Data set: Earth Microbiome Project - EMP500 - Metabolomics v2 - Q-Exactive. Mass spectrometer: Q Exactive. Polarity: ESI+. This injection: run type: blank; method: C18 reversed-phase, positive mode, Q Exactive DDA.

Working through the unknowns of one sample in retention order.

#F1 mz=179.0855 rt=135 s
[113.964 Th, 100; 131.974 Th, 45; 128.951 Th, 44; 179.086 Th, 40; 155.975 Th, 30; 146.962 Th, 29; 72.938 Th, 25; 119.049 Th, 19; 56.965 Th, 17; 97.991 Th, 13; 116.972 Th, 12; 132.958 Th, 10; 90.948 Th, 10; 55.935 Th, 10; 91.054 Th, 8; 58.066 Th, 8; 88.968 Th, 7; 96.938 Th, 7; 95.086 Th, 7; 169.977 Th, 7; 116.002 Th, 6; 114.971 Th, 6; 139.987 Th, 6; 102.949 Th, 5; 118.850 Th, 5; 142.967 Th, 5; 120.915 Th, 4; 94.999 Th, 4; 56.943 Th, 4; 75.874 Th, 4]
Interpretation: No confident match or formula.

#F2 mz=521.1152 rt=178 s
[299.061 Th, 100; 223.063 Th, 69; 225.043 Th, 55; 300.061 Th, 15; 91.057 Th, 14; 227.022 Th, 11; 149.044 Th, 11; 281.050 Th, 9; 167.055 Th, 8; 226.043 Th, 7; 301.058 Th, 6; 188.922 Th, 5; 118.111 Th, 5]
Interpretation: Reads as siloxane background ion. Estimated probability 0.95.

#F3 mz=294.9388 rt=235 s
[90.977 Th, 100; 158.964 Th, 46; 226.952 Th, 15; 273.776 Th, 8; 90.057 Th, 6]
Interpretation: Reads as inorganic or metal-containing ion. Estimated probability 0.80.

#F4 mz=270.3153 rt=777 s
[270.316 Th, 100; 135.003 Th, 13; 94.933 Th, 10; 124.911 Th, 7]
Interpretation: Ion formula probably C18H40N+.

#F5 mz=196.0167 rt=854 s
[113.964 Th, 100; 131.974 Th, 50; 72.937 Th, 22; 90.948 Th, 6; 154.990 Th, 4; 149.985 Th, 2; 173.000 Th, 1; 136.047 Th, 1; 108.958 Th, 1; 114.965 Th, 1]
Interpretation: Reads as inorganic or metal-containing ion. Estimated probability 0.80.
